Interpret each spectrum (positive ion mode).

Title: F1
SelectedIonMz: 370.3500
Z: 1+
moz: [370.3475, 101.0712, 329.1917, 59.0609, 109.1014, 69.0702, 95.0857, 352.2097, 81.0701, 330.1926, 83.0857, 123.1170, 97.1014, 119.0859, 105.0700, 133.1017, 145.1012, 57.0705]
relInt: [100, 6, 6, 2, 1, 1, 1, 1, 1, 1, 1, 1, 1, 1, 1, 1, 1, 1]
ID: Small ions: 145.1012 C11H13+, 133.1017 C10H13+, 123.1170 C9H15+, 119.0859 C9H11+, 109.1014 C8H13+, 105.0700 C8H9+, 101.0712 C4H9N2O+, 97.1014 C7H13+, 95.0857 C7H11+, 83.0857 C6H11+, 81.0701 C6H9+, 69.0702 C5H9+, 59.0609 C2H7N2+, 57.0705 C4H9+. tR 266 s.

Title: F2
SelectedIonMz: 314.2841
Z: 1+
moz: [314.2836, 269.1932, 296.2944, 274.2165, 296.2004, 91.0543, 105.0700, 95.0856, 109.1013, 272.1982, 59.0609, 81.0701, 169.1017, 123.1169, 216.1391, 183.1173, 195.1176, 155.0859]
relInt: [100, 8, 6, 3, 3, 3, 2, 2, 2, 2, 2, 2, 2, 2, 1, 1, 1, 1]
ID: Small ions: 123.1169 C9H15+, 109.1013 C8H13+, 105.0700 C8H9+, 95.0856 C7H11+, 91.0543 C7H7+, 81.0701 C6H9+, 59.0609 C2H7N2+. tR 260 s.

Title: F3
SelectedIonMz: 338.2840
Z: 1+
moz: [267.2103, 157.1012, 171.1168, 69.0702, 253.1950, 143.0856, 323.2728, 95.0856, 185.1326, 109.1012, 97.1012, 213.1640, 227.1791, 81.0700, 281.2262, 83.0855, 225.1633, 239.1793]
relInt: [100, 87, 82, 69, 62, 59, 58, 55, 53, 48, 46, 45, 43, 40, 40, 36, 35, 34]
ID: Ion formula probably C24H36N+. tR 248 s.
Peak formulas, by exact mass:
- m/z 69.0702 C5H9+
- m/z 81.0700 C6H9+
- m/z 83.0855 C6H11+
- m/z 95.0856 C7H11+
- m/z 97.1012 C7H13+
- m/z 109.1012 C8H13+
- m/z 143.0856 C11H11+ (C13H25N lost)
- m/z 157.1012 C12H13+ (C12H23N lost)
- m/z 171.1168 C13H15+ (C11H21N lost)
- m/z 185.1326 C14H17+ (C10H19N lost)
- m/z 213.1640 C16H21+ (C8H15N lost)
- m/z 225.1633 C17H21+ (C7H15N lost)
- m/z 227.1791 C17H23+ (C7H13N lost)
- m/z 239.1793 C18H23+ (C6H13N lost)
- m/z 253.1950 C19H25+ (C5H11N lost)
- m/z 267.2103 C20H27+ (C4H9N lost)
- m/z 281.2262 C21H29+ (C3H7N lost)

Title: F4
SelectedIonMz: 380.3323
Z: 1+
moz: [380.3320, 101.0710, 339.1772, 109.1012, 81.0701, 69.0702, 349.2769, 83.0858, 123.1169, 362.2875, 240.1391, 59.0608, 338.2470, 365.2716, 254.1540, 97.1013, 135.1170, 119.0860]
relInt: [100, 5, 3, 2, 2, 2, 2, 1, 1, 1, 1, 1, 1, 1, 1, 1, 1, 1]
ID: Small ions: 135.1170 C10H15+, 123.1169 C9H15+, 119.0860 C9H11+, 109.1012 C8H13+, 101.0710 C4H9N2O+, 97.1013 C7H13+, 83.0858 C6H11+, 81.0701 C6H9+, 69.0702 C5H9+, 59.0608 C2H7N2+. tR 255 s.

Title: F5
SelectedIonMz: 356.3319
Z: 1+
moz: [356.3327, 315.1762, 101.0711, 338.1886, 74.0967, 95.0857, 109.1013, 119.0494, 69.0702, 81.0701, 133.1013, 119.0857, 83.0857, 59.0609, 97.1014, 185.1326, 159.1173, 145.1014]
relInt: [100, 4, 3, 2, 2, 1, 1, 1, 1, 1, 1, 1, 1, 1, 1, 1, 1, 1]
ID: Small ions: 159.1173 C12H15+, 145.1014 C11H13+, 133.1013 C10H13+, 119.0857 C9H11+, 109.1013 C8H13+, 101.0711 C4H9N2O+, 97.1014 C7H13+, 95.0857 C7H11+, 83.0857 C6H11+, 81.0701 C6H9+, 74.0967 C4H12N+, 69.0702 C5H9+, 59.0609 C2H7N2+. tR 256 s.

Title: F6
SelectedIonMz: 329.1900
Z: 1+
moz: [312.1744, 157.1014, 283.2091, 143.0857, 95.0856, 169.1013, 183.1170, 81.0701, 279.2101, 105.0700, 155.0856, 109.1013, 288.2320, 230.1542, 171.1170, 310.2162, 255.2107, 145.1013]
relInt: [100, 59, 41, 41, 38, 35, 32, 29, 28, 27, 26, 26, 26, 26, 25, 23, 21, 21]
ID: Small ions: 171.1170 C13H15+, 169.1013 C13H13+, 157.1014 C12H13+, 155.0856 C12H11+, 145.1013 C11H13+, 143.0857 C11H11+, 109.1013 C8H13+, 105.0700 C8H9+, 95.0856 C7H11+, 81.0701 C6H9+. tR 258 s.

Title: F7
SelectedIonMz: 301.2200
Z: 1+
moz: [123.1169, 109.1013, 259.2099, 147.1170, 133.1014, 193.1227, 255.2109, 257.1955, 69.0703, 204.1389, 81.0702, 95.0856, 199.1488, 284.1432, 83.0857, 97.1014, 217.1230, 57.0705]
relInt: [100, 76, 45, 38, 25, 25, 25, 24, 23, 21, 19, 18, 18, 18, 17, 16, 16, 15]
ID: Losses from the precursor: C2H2O to 259.2099. Small ions: 123.1169 C9H15+, 109.1013 C8H13+, 97.1014 C7H13+, 95.0856 C7H11+, 83.0857 C6H11+, 81.0702 C6H9+, 69.0703 C5H9+, 57.0705 C4H9+. Tentative formulas, best first: C17H33O2S+ (score 0.21, explains 61%). tR 263 s.

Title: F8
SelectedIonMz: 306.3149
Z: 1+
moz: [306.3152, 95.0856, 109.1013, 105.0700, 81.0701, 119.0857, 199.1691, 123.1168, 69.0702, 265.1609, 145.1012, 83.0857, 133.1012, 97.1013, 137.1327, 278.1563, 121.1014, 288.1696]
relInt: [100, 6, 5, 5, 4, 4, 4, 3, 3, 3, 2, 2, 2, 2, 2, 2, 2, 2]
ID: Tentative formulas, best first: C21H40N+ (score 0.77, explains 81%). If C21H40N+: main product ions: 137.1327 C10H17+, 133.1012 C10H13+, 123.1168 C9H15+, 121.1014 C9H13+, 119.0857 C9H11+, 109.1013 C8H13+, 105.0700 C8H9+, 97.1013 C7H13+, 95.0856 C7H11+, 83.0857 C6H11+, 81.0701 C6H9+, 69.0702 C5H9+. tR 249 s.

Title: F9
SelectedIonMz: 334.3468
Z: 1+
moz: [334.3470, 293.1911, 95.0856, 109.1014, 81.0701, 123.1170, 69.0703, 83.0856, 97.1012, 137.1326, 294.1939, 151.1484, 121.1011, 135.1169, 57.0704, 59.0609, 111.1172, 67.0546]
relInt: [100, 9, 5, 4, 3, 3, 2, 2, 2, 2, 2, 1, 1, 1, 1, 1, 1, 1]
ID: Composition C23H44N+; not identified further. tR 267 s.
Peak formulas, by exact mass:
- m/z 57.0704 C4H9+
- m/z 67.0546 C5H7+
- m/z 69.0703 C5H9+
- m/z 81.0701 C6H9+
- m/z 83.0856 C6H11+
- m/z 95.0856 C7H11+
- m/z 97.1012 C7H13+
- m/z 109.1014 C8H13+
- m/z 111.1172 C8H15+
- m/z 121.1011 C9H13+
- m/z 123.1170 C9H15+
- m/z 135.1169 C10H15+ (C13H29N lost)
- m/z 137.1326 C10H17+ (C13H27N lost)
- m/z 151.1484 C11H19+ (C12H25N lost)
- m/z 334.3470 C23H44N+ precursor

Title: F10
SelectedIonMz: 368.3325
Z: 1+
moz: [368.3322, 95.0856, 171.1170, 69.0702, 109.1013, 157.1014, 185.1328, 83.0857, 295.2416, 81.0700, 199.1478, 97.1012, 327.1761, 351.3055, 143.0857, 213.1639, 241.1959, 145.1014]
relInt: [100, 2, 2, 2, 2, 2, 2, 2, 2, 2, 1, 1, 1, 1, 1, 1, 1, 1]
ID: Losses from the precursor: NH3 to 351.3055. Tentative formulas, best first: C26H42N+ (score 0.78, explains 95%). Top candidate: [M+H]+ of C26H41N. If C26H42N+: main product ions: 351.3055 C26H39+, 295.2416 C22H31+, 241.1959 C18H25+, 213.1639 C16H21+, 199.1478 C15H19+, 185.1328 C14H17+, 171.1170 C13H15+, 157.1014 C12H13+, 145.1014 C11H13+, 143.0857 C11H11+, 109.1013 C8H13+, 97.1012 C7H13+, 95.0856 C7H11+, 83.0857 C6H11+, 81.0700 C6H9+, 69.0702 C5H9+. tR 267 s.

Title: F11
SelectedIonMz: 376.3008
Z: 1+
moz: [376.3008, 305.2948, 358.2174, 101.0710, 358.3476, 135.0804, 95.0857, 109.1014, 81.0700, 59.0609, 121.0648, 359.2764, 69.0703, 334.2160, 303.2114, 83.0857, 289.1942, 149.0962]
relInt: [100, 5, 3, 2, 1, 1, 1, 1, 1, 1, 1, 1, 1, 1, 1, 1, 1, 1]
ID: Small ions: 109.1014 C8H13+, 101.0710 C4H9N2O+, 95.0857 C7H11+, 83.0857 C6H11+, 81.0700 C6H9+, 69.0703 C5H9+, 59.0609 C2H7N2+. tR 261 s.

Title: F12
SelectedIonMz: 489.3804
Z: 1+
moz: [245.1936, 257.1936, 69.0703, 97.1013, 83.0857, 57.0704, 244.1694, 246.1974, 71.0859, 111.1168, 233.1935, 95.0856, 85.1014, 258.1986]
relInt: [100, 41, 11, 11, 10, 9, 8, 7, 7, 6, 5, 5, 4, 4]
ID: Possibly a dimer of the ion at 245.1936. Small ions: 111.1168 C8H15+, 97.1013 C7H13+, 83.0857 C6H11+, 71.0859 C5H11+, 69.0703 C5H9+, 57.0704 C4H9+. tR 251 s.

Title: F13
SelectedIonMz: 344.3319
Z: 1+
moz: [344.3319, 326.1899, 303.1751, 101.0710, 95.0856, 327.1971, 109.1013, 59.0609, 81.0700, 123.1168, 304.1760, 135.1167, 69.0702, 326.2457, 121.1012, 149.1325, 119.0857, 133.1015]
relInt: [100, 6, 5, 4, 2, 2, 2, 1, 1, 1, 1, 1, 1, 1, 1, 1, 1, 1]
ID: Small ions: 149.1325 C11H17+, 135.1167 C10H15+, 133.1015 C10H13+, 123.1168 C9H15+, 121.1012 C9H13+, 119.0857 C9H11+, 109.1013 C8H13+, 101.0710 C4H9N2O+, 95.0856 C7H11+, 81.0700 C6H9+, 69.0702 C5H9+, 59.0609 C2H7N2+. tR 257 s.

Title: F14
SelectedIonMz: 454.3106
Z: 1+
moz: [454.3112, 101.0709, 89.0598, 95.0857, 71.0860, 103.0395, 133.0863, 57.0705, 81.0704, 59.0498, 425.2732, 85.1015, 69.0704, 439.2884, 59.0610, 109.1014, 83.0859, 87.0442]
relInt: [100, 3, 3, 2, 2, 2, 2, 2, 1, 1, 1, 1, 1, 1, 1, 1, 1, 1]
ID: Small ions: 133.0863 C6H13O3+, 109.1014 C8H13+, 103.0395 C4H7O3+, 101.0709 C4H9N2O+, 95.0857 C7H11+, 89.0598 C4H9O2+, 87.0442 C4H7O2+, 85.1015 C6H13+, 83.0859 C6H11+, 81.0704 C6H9+, 71.0860 C5H11+, 69.0704 C5H9+, 59.0610 C2H7N2+, 59.0498 C3H7O+, 57.0705 C4H9+. tR 264 s.

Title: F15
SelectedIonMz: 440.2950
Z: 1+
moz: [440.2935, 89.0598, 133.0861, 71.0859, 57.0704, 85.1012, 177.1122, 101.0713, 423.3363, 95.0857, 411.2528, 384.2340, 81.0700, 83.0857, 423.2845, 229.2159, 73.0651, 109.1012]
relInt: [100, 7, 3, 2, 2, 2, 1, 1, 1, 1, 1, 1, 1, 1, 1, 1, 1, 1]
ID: Losses from the precursor: C4H8 to 384.2340. Small ions: 109.1012 C8H13+, 101.0713 C4H9N2O+, 95.0857 C7H11+, 89.0598 C4H9O2+, 85.1012 C6H13+, 83.0857 C6H11+, 81.0700 C6H9+, 73.0651 C4H9O+, 71.0859 C5H11+, 57.0704 C4H9+. tR 265 s.

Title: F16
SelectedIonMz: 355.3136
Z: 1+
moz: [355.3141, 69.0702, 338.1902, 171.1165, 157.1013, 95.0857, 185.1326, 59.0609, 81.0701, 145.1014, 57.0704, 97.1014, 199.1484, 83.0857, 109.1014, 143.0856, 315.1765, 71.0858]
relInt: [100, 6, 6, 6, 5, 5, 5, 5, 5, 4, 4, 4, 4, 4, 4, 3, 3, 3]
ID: Small ions: 145.1014 C11H13+, 143.0856 C11H11+, 109.1014 C8H13+, 97.1014 C7H13+, 95.0857 C7H11+, 83.0857 C6H11+, 81.0701 C6H9+, 71.0858 C5H11+, 69.0702 C5H9+, 59.0609 C2H7N2+, 57.0704 C4H9+. tR 267 s.

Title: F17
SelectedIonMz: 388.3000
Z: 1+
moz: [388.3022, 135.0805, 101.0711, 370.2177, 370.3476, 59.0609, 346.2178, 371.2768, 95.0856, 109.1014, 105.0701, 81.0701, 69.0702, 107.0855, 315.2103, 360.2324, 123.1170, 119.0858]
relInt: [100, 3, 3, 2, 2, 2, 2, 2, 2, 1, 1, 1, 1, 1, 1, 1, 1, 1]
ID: Small ions: 123.1170 C9H15+, 119.0858 C9H11+, 109.1014 C8H13+, 107.0855 C8H11+, 105.0701 C8H9+, 101.0711 C4H9N2O+, 95.0856 C7H11+, 81.0701 C6H9+, 69.0702 C5H9+, 59.0609 C2H7N2+. tR 263 s.

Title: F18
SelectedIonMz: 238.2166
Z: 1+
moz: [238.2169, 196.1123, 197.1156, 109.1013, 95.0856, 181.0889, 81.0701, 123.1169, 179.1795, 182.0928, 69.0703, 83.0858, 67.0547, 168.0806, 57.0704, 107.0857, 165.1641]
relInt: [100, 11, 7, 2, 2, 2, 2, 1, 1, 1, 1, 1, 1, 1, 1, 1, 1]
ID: Composition C15H28NO+; not identified further. A better scan would help confirm this. tR 258 s.

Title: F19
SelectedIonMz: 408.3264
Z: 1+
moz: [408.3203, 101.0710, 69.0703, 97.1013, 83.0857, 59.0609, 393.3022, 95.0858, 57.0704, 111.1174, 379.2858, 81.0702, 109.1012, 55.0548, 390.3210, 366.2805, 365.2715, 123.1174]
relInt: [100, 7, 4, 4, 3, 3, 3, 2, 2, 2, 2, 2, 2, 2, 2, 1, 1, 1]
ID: Losses from the precursor: C3H6 to 366.2805. Small ions: 123.1174 C9H15+, 111.1174 C8H15+, 109.1012 C8H13+, 101.0710 C4H9N2O+, 97.1013 C7H13+, 95.0858 C7H11+, 83.0857 C6H11+, 81.0702 C6H9+, 69.0703 C5H9+, 59.0609 C2H7N2+, 57.0704 C4H9+, 55.0548 C4H7+. tR 264 s.

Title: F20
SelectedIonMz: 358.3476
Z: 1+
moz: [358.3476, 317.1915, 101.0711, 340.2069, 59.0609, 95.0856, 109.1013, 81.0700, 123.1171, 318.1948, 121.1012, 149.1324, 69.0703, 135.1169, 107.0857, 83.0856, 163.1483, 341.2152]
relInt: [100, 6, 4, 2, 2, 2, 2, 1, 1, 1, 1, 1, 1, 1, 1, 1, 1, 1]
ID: Small ions: 163.1483 C12H19+, 149.1324 C11H17+, 135.1169 C10H15+, 123.1171 C9H15+, 121.1012 C9H13+, 109.1013 C8H13+, 107.0857 C8H11+, 101.0711 C4H9N2O+, 95.0856 C7H11+, 83.0856 C6H11+, 81.0700 C6H9+, 69.0703 C5H9+, 59.0609 C2H7N2+. tR 267 s.

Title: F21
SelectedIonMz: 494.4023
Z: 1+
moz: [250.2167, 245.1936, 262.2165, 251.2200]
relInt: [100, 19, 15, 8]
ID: Tentative formulas, best first: C30H56NO2S+ (score 0.35, explains 89%). tR 252 s.

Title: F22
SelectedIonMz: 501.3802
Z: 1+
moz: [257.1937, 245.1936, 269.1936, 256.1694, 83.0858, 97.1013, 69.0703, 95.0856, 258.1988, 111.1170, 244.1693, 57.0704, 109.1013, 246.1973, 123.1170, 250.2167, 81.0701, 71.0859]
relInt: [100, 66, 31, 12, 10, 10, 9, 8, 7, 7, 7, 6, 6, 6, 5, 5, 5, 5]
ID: Small ions: 123.1170 C9H15+, 111.1170 C8H15+, 109.1013 C8H13+, 97.1013 C7H13+, 95.0856 C7H11+, 83.0858 C6H11+, 81.0701 C6H9+, 69.0703 C5H9+, 57.0704 C4H9+. tR 251 s.

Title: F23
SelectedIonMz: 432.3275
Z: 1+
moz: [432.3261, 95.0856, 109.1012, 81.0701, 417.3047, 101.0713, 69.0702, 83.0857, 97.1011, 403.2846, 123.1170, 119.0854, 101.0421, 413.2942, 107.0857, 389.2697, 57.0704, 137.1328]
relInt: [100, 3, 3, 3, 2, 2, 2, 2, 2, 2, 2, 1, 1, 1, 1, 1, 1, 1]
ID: Small ions: 137.1328 C10H17+, 123.1170 C9H15+, 119.0854 C9H11+, 109.1012 C8H13+, 107.0857 C8H11+, 101.0713 C4H9N2O+, 97.1011 C7H13+, 95.0856 C7H11+, 83.0857 C6H11+, 81.0701 C6H9+, 69.0702 C5H9+, 57.0704 C4H9+. Tentative formulas, best first: C30H42NO+ (score 0.28, explains 77%). tR 263 s.

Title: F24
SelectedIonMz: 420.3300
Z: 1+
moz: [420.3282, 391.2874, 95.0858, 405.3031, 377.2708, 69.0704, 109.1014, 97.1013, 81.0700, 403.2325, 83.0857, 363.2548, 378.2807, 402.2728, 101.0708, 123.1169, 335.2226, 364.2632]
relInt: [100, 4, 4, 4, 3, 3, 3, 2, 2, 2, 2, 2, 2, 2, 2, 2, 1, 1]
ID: Small ions: 123.1169 C9H15+, 109.1014 C8H13+, 101.0708 C4H9N2O+, 97.1013 C7H13+, 95.0858 C7H11+, 83.0857 C6H11+, 81.0700 C6H9+, 69.0704 C5H9+. tR 254 s.

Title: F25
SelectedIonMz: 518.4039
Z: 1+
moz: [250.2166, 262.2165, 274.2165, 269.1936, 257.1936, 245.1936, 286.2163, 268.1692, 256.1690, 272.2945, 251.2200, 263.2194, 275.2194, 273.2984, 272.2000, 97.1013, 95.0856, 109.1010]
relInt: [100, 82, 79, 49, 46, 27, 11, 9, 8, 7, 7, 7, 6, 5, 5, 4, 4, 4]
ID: Tentative formulas, best first: C32H56NO2S+ (score 0.15, explains 85%). tR 253 s.

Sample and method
Source given for the study: environmental samples
MS platform: Q Exactive
Preparation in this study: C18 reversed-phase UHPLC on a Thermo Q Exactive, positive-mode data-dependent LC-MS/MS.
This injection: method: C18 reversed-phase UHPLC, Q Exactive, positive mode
Data set: EMP 500 Metabolomics
Accession: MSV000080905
